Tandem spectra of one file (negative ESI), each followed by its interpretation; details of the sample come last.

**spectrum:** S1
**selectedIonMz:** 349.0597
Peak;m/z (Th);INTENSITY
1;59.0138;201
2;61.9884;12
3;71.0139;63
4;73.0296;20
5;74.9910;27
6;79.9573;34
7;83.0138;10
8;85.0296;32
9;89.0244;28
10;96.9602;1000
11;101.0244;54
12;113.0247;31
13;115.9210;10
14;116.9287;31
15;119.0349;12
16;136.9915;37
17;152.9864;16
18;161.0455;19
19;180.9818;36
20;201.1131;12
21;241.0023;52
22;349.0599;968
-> Tentatively O=S(=O)(O)OC1C(CO)OC(OCc2ccccc2)C(O)C1O or a related isomer (C13H18O9S, [M-H]-). (p = 0.51). Energy setting: 27.5.
Peak formulas, by exact mass: 59.0138 C2H3O2-; 71.0139 C3H3O2-; 96.9602 HO4S-; 101.0244 C4H5O3-; 241.0023 C6H9O8S- loss of C7H8O; 349.0599 C13H17O9S- (precursor)
Candidates for C13H18O9S [M-H]-, with the chance of each: O=S(=O)(O)OC1C(CO)OC(OCc2ccccc2)C(O)C1O (0.10); O=S(=O)(O)OCC1OC(OCc2ccccc2)C(O)C(O)C1O (0.06); none of these (0.84)

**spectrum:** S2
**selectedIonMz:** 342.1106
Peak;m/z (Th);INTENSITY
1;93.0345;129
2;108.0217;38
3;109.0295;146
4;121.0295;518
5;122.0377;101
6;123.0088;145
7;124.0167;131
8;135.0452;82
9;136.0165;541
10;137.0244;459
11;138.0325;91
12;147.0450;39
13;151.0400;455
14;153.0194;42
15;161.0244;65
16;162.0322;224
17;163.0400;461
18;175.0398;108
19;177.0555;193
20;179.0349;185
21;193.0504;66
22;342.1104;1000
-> Ranked ion formulas (unconfirmed): C17H16N3O5-, score 0.61. If right, neutral C17H17N3O5, [M-H]-. Assuming C17H16N3O5-: fragment formulas: 193.0504 C10H9O4-, 179.0349 C9H7O4-, 177.0555 C10H9O3-, 175.0398 C10H7O3-, 163.0400 C9H7O3-, 162.0322 C7H4N3O2-, 161.0244 C9H5O3-, 153.0194 C7H5O4-, 151.0400 C8H7O3-, 147.0450 C9H7O2-, 137.0244 C7H5O3-, 135.0452 C8H7O2-, 121.0295 C7H5O2-, 109.0295 C6H5O2-, 93.0345 C6H5O-. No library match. Energy setting: 27.5.

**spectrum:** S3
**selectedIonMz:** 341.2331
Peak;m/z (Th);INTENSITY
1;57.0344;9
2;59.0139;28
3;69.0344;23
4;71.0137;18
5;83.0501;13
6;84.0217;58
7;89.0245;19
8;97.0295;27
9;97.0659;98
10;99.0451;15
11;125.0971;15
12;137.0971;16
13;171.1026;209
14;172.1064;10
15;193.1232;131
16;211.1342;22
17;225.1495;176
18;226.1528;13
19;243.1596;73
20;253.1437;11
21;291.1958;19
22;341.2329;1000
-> Tentatively the lipid FA 18:2;O3 methyl ester (C19H34O5, [M-H]-). (p = 0.57). Energy setting: 27.5.
Peak formulas, by exact mass: 57.0344 C3H5O-; 59.0139 C2H3O2-; 69.0344 C4H5O-; 71.0137 C3H3O2-; 83.0501 C5H7O-; 89.0245 C3H5O3-; 97.0295 C5H5O2-; 97.0659 C6H9O-; 99.0451 C5H7O2-; 125.0971 C8H13O-; 137.0971 C9H13O-; 171.1026 C9H15O3- loss of C10H18O2; 193.1232 C12H17O2- loss of C7H16O3; 211.1342 C12H19O3- loss of C7H14O2; 225.1495 C13H21O3- loss of C6H12O2; 341.2329 C19H33O5- (precursor)

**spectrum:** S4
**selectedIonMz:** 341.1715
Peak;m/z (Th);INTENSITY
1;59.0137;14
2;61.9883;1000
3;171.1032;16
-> Ion formula probably C16H25N2O6-. (p = 0.79). Energy setting: 27.5.

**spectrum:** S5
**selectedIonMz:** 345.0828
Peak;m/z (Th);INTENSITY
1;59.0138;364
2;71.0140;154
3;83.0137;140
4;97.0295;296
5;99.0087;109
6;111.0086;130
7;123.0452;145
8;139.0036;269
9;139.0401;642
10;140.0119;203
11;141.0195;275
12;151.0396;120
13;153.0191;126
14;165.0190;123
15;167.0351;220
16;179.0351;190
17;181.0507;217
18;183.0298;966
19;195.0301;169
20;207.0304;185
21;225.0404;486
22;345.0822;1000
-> Tentatively CC(=O)c1c(O)cc(O)c(OC2OC(CO)C(O)C(O)C2O)c1O or a related isomer (C14H18O10, [M-H]-). (p = 0.51). Energy setting: 27.5.
Peak formulas, by exact mass: 59.0138 C2H3O2-; 71.0140 C3H3O2-; 83.0137 C4H3O2-; 97.0295 C5H5O2-; 99.0087 C4H3O3-; 111.0086 C5H3O3-; 123.0452 C7H7O2-; 139.0401 C7H7O3-; 140.0119 C6H4O4-•; 141.0195 C6H5O4-; 151.0396 C8H7O3- loss of C6H10O7; 153.0191 C7H5O4- loss of C7H12O6; 165.0190 C8H5O4- loss of C6H12O6; 167.0351 C8H7O4- loss of C6H10O6; 179.0351 C9H7O4- loss of C5H10O6; 181.0507 C9H9O4- loss of C5H8O6; 183.0298 C8H7O5- loss of C6H10O5; 195.0301 C9H7O5- loss of C5H10O5; 207.0304 C10H7O5- loss of C4H10O5; 225.0404 C10H9O6- loss of C4H8O4; 345.0822 C14H17O10- (precursor)
Candidates for C14H18O10 [M-H]-, with the chance of each: CC(=O)c1c(O)cc(O)c(OC2OC(CO)C(O)C(O)C2O)c1O (0.07); CC(=O)c1c(O)cc(O)c(O)c1OC1OC(CO)C(O)C(O)C1O (0.04); none of these (0.89)

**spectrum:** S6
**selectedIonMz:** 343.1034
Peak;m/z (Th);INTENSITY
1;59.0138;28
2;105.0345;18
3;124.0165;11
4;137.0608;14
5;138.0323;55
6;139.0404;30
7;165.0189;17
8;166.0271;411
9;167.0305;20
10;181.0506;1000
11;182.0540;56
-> Tentatively Annphenone, COc1cc(OC2OC(CO)C(O)C(O)C2O)cc(O)c1C(C)=O or a related isomer (C15H20O9, [M-H]-). (p = 0.52). Energy setting: 27.5.
Peak formulas, by exact mass: 166.0271 C8H6O4-•; 181.0506 C9H9O4- loss of C6H10O5
Candidates for C15H20O9 [M-H]-, with the chance of each: pleoside, COc1cc(O)c(C(C)=O)c(OC2OC(CO)C(O)C(O)C2O)c1 (0.07); Annphenone, COc1cc(OC2OC(CO)C(O)C(O)C2O)cc(O)c1C(C)=O (0.04); none of these (0.89)

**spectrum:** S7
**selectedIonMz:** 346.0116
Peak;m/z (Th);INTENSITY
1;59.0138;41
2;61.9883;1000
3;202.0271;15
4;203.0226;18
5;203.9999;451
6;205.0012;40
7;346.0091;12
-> Formula: undetermined. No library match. Energy setting: 27.5.

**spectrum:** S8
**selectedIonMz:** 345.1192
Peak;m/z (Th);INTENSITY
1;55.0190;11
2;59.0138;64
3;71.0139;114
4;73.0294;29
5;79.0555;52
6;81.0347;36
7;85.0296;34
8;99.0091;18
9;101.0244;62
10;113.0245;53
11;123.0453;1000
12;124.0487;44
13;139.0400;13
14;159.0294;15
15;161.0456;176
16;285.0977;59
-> [M+CH3COO]- of C13H18O7; probably Cc1cc(O)cc(OC2OC(CO)C(O)C(O)C2O)c1 or a near isomer. Class: Organooxygen compounds. (p = 0.76). Energy setting: 27.5.
Peak formulas, by exact mass: 59.0138 C2H3O2-; 71.0139 C3H3O2-; 79.0555 C6H7-; 101.0244 C4H5O3-; 113.0245 C5H5O3-; 123.0453 C7H7O2-; 161.0456 C6H9O5- loss of C9H12O4
Candidates for C13H18O7 [M+CH3COO]-, with the chance of each: Cc1cc(O)cc(OC2OC(CO)C(O)C(O)C2O)c1 (0.46); none of these (0.54)

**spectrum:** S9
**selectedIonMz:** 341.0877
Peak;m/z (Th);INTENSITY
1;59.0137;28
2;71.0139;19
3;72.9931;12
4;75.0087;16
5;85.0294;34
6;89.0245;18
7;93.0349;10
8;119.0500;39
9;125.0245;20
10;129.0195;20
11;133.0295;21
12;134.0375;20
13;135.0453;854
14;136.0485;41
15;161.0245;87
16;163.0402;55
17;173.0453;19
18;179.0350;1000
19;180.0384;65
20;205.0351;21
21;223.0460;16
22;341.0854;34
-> [M-H]- of C15H18O9; probably Caffeic acid 3-glucoside, O=C(O)C=Cc1ccc(O)c(OC2OC(CO)C(O)C(O)C2O)c1 or a near isomer. (p = 0.85). Energy setting: 27.5.
Peak formulas, by exact mass: 135.0453 C8H7O2-; 161.0245 C9H5O3- loss of C6H12O6; 163.0402 C9H7O3- loss of C6H10O6; 179.0350 C9H7O4- loss of C6H10O5; 341.0854 C15H17O9- (precursor)
Candidates for C15H18O9 [M-H]-, with the chance of each: Glucocaffeic acid, O=C(O)C=Cc1ccc(OC2OC(CO)C(O)C(O)C2O)c(O)c1 (0.10); Caffeic acid hexoside, O=C(C=Cc1ccc(O)c(O)c1)OC1OC(CO)C(O)C(O)C1O (0.10); Caffeic acid 3-glucoside, O=C(O)C=Cc1ccc(O)c(OC2OC(CO)C(O)C(O)C2O)c1 (0.06); none of these (0.74)

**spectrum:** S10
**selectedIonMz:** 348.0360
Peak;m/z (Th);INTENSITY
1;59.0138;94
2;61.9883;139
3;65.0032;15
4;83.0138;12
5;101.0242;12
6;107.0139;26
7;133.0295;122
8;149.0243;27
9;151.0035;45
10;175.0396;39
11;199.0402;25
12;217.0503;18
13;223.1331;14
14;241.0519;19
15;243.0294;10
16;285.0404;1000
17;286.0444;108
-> Ranked ion formulas (unconfirmed): C15H10NO9-, score 0.89. Assuming C15H10NO9-: peaks explained: 133.0295 C8H5O2-, 59.0138 C2H3O2-. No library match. Energy setting: 27.5.

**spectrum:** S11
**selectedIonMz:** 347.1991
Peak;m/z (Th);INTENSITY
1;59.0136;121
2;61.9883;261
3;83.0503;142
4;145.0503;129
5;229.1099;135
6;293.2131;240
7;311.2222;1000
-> Ion formula probably C18H32ClO4-. Energy setting: 27.5.

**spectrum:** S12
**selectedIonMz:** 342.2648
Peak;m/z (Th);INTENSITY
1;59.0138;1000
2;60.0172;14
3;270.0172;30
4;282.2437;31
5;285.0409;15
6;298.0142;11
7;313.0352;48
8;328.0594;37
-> C19H36NO4-; most likely C19H37NO4 as [M-H]-. No structure assigned. (p = 0.73). Energy setting: 27.5.
Peak formulas, by exact mass: 59.0138 C2H3O2-

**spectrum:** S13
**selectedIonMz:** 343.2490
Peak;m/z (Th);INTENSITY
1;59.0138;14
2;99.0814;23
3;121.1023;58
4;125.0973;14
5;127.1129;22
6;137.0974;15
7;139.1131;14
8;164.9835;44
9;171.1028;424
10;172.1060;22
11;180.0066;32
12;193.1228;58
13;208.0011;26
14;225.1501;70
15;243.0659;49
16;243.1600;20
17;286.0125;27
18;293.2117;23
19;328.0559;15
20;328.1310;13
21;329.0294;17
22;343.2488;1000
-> C19H35O5-; most likely C19H36O5 as [M-H]-. No structure assigned. (p = 0.92). Energy setting: 27.5.
Peak formulas, by exact mass: 99.0814 C6H11O-; 121.1023 C9H13-; 127.1129 C8H15O-; 171.1028 C9H15O3- loss of C10H20O2; 225.1501 C13H21O3- loss of C6H14O2; 243.1600 C13H23O4- loss of C6H12O; 343.2488 C19H35O5- (precursor)
Candidates for C19H36O5 [M-H]-, with the chance of each: 9,13-dihydroxy-10-methoxyoctadec-11-enoic acid, CCCCCC(O)C=CC(OC)C(O)CCCCCCCC(=O)O (0.30); 9,12-dihydroxy-13-methoxyoctadec-10-enoic acid, CCCCCC(OC)C(O)C=CC(O)CCCCCCCC(=O)O (0.06); 9,13-dihydroxy-12-methoxyoctadec-10-enoic acid, CCCCCC(O)C(C=CC(O)CCCCCCCC(=O)O)OC (0.05); none of these (0.59)

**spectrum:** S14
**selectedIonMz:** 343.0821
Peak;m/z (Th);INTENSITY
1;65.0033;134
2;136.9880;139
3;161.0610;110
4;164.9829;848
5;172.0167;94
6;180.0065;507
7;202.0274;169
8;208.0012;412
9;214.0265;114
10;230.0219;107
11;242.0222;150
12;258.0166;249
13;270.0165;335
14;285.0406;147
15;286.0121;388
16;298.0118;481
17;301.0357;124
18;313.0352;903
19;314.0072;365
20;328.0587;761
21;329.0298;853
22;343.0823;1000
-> Tentatively Cirsilineol, COc1cc(-c2cc(=O)c3c(O)c(OC)c(OC)cc3o2)ccc1O or a related isomer (C18H16O7, [M-H]-). (p = 0.53). Energy setting: 27.5.
Peak formulas, by exact mass: 65.0033 C4HO-; 161.0610 C10H9O2- loss of C8H6O5; 202.0274 C11H6O4-•; 285.0406 C15H9O6- loss of C3H6O; 301.0357 C15H9O7- loss of C3H6; 313.0352 C16H9O7- loss of C2H6; 328.0587 C17H12O7-•; 343.0823 C18H15O7- (precursor)
Candidates for C18H16O7 [M-H]-, with the chance of each: Cirsilineol, COc1cc(-c2cc(=O)c3c(O)c(OC)c(OC)cc3o2)ccc1O (0.40); Eupatorin, COc1ccc(-c2cc(=O)c3c(O)c(OC)c(OC)cc3o2)cc1O (0.26); Eupatilin, COc1ccc(-c2cc(=O)c3c(O)c(OC)c(O)cc3o2)cc1OC (0.12); none of these (0.22)

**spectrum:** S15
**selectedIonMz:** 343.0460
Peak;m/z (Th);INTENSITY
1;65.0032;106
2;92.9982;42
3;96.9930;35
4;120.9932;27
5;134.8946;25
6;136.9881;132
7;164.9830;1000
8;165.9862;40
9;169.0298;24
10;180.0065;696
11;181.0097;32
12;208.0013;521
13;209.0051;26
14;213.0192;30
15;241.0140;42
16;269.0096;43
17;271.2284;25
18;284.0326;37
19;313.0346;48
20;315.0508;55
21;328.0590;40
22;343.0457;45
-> C17H11O8-; most likely C17H12O8 as [M-H]-. No structure assigned. (p = 0.95). Energy setting: 27.5.
Peak formulas, by exact mass: 65.0032 C4HO-; 315.0508 C16H11O7- loss of CO; 343.0457 C17H11O8- (precursor)

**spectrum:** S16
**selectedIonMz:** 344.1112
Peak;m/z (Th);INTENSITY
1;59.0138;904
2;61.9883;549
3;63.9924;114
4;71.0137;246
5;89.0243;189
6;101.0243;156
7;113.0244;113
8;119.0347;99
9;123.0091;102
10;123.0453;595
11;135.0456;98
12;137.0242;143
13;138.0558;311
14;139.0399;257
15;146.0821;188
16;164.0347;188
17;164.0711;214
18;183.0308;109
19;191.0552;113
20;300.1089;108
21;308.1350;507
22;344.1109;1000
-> Losses from the precursor: HCl to 308.1350. Low-mass fragments fit 146.0821 C6H12NO3-, 123.0453 C7H7O2-, 113.0244 C5H5O3-, 101.0243 C4H5O3-, 89.0243 C3H5O3-, 71.0137 C3H3O2-, 59.0138 C2H3O2-. Possible markers: 89.0243 (lactate). Formula: undetermined. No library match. Energy setting: 27.5.

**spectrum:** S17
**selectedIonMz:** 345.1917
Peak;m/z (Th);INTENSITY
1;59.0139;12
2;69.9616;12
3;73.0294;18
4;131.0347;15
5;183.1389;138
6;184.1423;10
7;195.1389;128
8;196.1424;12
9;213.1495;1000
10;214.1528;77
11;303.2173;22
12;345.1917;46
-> C17H29O7-; most likely C17H30O7 as [M-H]-. No structure assigned. (p = 0.79). Energy setting: 27.5.
Peak formulas, by exact mass: 183.1389 C11H19O2- loss of C6H10O5; 195.1389 C12H19O2- loss of C5H10O5; 213.1495 C12H21O3- loss of C5H8O4; 345.1917 C17H29O7- (precursor)

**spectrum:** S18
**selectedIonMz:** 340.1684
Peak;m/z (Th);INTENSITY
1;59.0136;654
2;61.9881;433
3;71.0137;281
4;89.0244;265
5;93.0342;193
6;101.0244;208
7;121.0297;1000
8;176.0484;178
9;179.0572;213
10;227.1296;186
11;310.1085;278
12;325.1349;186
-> Low-mass fragments fit 101.0244 C4H5O3-, 89.0244 C3H5O3-, 71.0137 C3H3O2-, 59.0136 C2H3O2-. Possible markers: 89.0244 (lactate). Ranked ion formulas (unconfirmed): C17H27NO4P-, score 0.19. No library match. Energy setting: 27.5.

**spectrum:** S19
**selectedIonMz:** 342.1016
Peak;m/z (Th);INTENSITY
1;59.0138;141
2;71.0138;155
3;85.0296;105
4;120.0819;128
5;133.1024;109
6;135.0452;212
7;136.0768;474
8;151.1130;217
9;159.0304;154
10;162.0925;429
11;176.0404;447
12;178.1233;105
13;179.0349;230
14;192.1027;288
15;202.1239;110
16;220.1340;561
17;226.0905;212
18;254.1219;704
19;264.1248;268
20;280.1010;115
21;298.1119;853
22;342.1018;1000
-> Losses from the precursor: CO2 to 298.1119. Low-mass fragments fit 159.0304 C6H7O5-, 151.1130 C10H15O-, 136.0768 C8H10NO-, 133.1024 C10H13-, 120.0819 C8H10N-, 85.0296 C4H5O2-, 71.0138 C3H3O2-, 59.0138 C2H3O2-. Formula: undetermined. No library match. Energy setting: 27.5.

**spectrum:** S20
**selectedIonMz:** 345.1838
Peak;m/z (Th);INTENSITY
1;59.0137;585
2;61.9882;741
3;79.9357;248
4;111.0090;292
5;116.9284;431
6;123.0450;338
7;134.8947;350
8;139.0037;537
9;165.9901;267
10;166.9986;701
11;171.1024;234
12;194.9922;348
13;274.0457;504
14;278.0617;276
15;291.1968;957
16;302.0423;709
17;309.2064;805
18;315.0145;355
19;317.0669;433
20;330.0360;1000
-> Ion formula probably C18H30ClO4-. Some main peaks are unassigned, so the spectrum may be mixed. Energy setting: 27.5.

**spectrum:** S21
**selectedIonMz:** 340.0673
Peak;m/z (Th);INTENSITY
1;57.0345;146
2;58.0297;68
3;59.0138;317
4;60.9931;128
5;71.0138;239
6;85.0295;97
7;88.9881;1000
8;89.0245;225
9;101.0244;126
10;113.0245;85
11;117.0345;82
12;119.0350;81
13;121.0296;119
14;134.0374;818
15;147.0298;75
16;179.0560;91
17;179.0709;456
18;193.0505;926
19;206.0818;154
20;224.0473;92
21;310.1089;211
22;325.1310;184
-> Ranked ion formulas (unconfirmed): C14H14NO9-, score 0.88. If right, neutral C14H15NO9, [M-H]-. Assuming C14H14NO9-: main product ions: 193.0505 C10H9O4-, 179.0709 C10H11O3-, 147.0298 C5H7O5-, 121.0296 C7H5O2-, 119.0350 C4H7O4-, 117.0345 C8H5O-, 113.0245 C5H5O3-, 101.0244 C4H5O3-, 89.0245 C3H5O3-, 88.9881 C2HO4-, 85.0295 C4H5O2-, 71.0138 C3H3O2-, 60.9931 CHO3-, 59.0138 C2H3O2-, 58.0297 C2H4NO-, 57.0345 C3H5O-. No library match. Energy setting: 27.5.

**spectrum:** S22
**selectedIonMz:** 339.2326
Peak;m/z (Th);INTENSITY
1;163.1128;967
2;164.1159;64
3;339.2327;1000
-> [M-H]- of C23H32O2, probably 2,2`-Methylenebis(6-tert-butyl-p-cresol), Cc1cc(Cc2cc(C)cc(C(C)(C)C)c2O)c(O)c(C(C)(C)C)c1. (p = 0.88). Energy setting: 27.5.
Peak formulas, by exact mass: 163.1128 C11H15O- loss of C12H16O; 339.2327 C23H31O2- (precursor)
Candidates for C23H32O2 [M-H]-, with the chance of each: 2,2`-Methylenebis(6-tert-butyl-p-cresol), Cc1cc(Cc2cc(C)cc(C(C)(C)C)c2O)c(O)c(C(C)(C)C)c1 (0.88); none of these (0.12)

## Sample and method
Source given for the study: Zanthoxylum armatum
MS platform: Q Exactive
Dataset: Reference metabolome of Zanthoxylum armatum, several tissues, redundant spectra removed
